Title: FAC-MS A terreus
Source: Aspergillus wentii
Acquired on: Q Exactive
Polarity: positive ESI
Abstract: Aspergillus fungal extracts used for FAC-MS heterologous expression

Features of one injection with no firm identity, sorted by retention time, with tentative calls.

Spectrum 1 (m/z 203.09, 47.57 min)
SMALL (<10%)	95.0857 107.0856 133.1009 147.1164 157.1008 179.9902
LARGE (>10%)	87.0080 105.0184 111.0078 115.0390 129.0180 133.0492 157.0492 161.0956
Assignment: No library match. No formula scored well. Fragments with one fitting formula: 157.1008 C12H13+, 157.0492 C7H9O4+, 133.1009 C10H13+, 133.0492 C5H9O4+, 129.0180 C5H5O4+, 115.0390 C5H7O3+, 105.0184 C3H5O4+, 95.0857 C7H11+, 87.0080 C3H3O3+.

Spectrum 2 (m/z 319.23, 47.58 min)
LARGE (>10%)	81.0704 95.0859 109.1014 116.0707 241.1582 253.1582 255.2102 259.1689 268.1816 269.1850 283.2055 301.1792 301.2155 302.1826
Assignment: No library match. No formula scored well. Fragments with one fitting formula: 116.0707 C5H10NO2+, 109.1014 C8H13+, 95.0859 C7H11+.

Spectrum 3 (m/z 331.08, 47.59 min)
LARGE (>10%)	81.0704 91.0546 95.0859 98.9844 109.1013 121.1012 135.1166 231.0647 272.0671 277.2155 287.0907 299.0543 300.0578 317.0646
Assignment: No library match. No formula scored well. Fragments with one fitting formula: 109.1013 C8H13+, 95.0859 C7H11+.

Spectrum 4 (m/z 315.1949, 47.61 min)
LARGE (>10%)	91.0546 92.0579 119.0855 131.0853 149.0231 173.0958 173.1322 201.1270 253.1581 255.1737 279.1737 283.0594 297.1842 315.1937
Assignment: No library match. No formula scored well. Fragments with one fitting formula: 173.1322 C13H17+, 131.0853 C10H11+, 119.0855 C9H11+, 91.0546 C7H7+. Possible markers: 91.0546 (benzyl or tropylium).

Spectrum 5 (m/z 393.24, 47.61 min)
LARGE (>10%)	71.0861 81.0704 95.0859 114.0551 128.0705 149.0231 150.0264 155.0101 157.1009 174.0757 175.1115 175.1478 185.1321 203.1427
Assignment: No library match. No formula scored well. Fragments with one fitting formula: 174.0757 C7H12NO4+, 157.1009 C12H13+, 128.0705 C6H10NO2+, 114.0551 C5H8NO2+.

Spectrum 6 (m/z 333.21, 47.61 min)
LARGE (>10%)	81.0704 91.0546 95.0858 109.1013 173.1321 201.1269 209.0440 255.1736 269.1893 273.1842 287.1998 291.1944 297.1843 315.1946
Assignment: Reads as calcium adduct ion (CaC17H34O2Na+).

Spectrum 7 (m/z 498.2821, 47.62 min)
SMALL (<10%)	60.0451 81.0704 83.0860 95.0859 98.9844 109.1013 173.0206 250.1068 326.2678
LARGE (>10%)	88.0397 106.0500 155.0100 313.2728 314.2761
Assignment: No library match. No formula scored well. Fragments with one fitting formula: 106.0500 C3H8NO3+, 95.0859 C7H11+.

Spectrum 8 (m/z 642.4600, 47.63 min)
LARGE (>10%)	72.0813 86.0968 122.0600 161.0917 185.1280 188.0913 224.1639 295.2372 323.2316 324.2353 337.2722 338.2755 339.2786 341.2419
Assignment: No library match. No formula scored well. Fragments with one fitting formula: 161.0917 C6H13N2O3+, 122.0600 C7H8NO+.

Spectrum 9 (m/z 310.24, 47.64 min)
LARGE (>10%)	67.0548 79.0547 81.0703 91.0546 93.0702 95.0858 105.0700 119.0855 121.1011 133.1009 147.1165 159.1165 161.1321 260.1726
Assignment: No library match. No formula scored well. Fragments with one fitting formula: 105.0700 C8H9+, 95.0858 C7H11+, 93.0702 C7H9+, 91.0546 C7H7+. Possible markers: 91.0546 (benzyl or tropylium).

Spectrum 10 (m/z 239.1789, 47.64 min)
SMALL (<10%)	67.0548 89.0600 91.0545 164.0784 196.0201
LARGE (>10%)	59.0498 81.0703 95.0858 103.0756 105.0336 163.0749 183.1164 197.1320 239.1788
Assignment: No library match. No formula scored well. Fragments with one fitting formula: 95.0858 C7H11+, 91.0545 C7H7+.

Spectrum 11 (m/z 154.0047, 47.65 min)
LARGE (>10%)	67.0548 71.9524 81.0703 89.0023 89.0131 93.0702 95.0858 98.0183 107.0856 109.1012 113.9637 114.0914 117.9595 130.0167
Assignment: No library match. No formula scored well.

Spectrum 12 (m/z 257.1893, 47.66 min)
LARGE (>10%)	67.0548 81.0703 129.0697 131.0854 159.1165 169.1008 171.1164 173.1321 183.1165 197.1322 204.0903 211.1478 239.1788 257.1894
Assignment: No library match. No formula scored well. Fragments with one fitting formula: 173.1321 C13H17+, 171.1164 C13H15+, 169.1008 C13H13+, 159.1165 C12H15+, 131.0854 C10H11+, 129.0697 C10H9+.

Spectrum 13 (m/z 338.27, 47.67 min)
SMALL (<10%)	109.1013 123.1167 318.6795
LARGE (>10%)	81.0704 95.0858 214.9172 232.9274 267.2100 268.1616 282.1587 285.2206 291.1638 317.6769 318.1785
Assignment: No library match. No formula scored well. Fragments with one fitting formula: 123.1167 C9H15+, 109.1013 C8H13+, 95.0858 C7H11+.

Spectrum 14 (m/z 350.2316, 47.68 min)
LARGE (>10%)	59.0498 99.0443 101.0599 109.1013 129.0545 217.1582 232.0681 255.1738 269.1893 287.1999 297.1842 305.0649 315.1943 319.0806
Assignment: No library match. No formula scored well. Fragments with one fitting formula: 129.0545 C6H9O3+, 109.1013 C8H13+, 101.0599 C5H9O2+, 99.0443 C5H7O2+.

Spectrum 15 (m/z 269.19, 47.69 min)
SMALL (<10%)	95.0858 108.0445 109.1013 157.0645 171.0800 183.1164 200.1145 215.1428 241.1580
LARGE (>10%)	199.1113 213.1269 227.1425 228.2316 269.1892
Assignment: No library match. No formula scored well. Fragments with one fitting formula: 109.1013 C8H13+, 95.0858 C7H11+.

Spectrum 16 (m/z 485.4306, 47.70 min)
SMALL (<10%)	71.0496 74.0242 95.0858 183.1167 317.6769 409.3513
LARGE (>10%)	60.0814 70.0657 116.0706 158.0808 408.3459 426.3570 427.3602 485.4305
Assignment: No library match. No formula scored well. Fragments with one fitting formula: 158.0808 C7H12NO3+, 116.0706 C5H10NO2+, 95.0858 C7H11+.

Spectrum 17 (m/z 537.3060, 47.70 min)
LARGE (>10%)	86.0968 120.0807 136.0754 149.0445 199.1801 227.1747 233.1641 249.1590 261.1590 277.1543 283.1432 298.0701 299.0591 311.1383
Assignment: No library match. No formula scored well. Fragments with one fitting formula: 149.0445 C5H9O5+, 136.0754 C8H10NO+, 120.0807 C8H10N+, 86.0968 C5H12N+. Possible markers: 136.0754 (tyrosine immonium), 120.0807 (phenylalanine immonium).

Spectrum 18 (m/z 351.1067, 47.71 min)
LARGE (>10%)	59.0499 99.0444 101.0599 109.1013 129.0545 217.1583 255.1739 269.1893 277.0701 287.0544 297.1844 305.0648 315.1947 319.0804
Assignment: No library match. No formula scored well. Fragments with one fitting formula: 129.0545 C6H9O3+, 109.1013 C8H13+, 101.0599 C5H9O2+, 99.0444 C5H7O2+.

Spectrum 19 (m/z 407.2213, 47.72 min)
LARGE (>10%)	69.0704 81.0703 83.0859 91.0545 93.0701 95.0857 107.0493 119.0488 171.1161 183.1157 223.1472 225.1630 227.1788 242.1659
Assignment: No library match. No formula scored well. Fragments with one fitting formula: 171.1161 C13H15+, 107.0493 C7H7O+, 95.0857 C7H11+, 93.0701 C7H9+, 91.0545 C7H7+, 83.0859 C6H11+. Possible markers: 91.0545 (benzyl or tropylium).

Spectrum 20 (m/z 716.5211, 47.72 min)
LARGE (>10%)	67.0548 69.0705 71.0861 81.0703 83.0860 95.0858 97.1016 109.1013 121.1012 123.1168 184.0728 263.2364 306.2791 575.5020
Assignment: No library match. No formula scored well. Fragments with one fitting formula: 123.1168 C9H15+, 109.1013 C8H13+, 95.0858 C7H11+.

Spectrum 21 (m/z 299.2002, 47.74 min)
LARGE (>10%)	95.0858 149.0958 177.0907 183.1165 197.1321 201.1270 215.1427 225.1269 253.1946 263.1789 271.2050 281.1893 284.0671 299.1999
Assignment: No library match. No formula scored well. Fragments with one fitting formula: 149.0958 C10H13O+, 95.0858 C7H11+.

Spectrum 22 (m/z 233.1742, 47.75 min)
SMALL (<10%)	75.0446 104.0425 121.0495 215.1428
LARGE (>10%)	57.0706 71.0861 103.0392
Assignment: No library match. No formula scored well. Fragments with one fitting formula: 121.0495 C4H9O4+, 103.0392 C4H7O3+.

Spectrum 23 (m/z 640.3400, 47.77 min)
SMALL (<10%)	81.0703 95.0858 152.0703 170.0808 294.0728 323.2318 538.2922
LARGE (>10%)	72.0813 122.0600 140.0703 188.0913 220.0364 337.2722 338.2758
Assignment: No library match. No formula scored well. Fragments with one fitting formula: 170.0808 C8H12NO3+, 152.0703 C8H10NO2+, 140.0703 C7H10NO2+, 122.0600 C7H8NO+, 95.0858 C7H11+.

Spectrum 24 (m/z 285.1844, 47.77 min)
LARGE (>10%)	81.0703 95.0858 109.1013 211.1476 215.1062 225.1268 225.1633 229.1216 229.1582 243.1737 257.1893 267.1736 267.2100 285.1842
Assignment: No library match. No formula scored well. Fragments with one fitting formula: 109.1013 C8H13+, 95.0858 C7H11+.

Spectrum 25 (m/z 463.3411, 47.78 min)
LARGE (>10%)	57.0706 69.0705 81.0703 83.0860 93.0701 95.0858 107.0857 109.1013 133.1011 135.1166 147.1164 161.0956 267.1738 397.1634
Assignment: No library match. No formula scored well. Fragments with one fitting formula: 161.0956 C11H13O+, 147.1164 C11H15+, 135.1166 C10H15+, 133.1011 C10H13+, 109.1013 C8H13+, 107.0857 C8H11+, 95.0858 C7H11+, 93.0701 C7H9+.

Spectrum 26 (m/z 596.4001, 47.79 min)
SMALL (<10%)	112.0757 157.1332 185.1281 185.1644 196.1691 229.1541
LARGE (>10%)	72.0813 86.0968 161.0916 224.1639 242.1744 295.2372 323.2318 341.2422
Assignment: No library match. No formula scored well. Fragments with one fitting formula: 161.0916 C6H13N2O3+, 157.1332 C8H17N2O+, 112.0757 C6H10NO+.

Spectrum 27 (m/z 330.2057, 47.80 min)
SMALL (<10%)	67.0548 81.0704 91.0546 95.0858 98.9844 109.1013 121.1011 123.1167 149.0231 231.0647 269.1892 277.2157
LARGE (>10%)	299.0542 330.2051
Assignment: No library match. No formula scored well. Fragments with one fitting formula: 123.1167 C9H15+, 109.1013 C8H13+, 95.0858 C7H11+, 91.0546 C7H7+. Possible markers: 91.0546 (benzyl or tropylium).

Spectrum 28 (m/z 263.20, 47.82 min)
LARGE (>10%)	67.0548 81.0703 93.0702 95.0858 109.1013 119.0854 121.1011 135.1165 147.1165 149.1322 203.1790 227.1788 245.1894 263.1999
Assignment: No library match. No formula scored well. Fragments with one fitting formula: 149.1322 C11H17+, 147.1165 C11H15+, 135.1165 C10H15+, 119.0854 C9H11+, 109.1013 C8H13+, 95.0858 C7H11+, 93.0702 C7H9+.

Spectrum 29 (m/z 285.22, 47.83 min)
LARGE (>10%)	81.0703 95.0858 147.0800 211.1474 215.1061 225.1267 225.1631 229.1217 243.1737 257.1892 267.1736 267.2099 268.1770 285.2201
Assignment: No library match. No formula scored well. Fragments with one fitting formula: 95.0858 C7H11+.
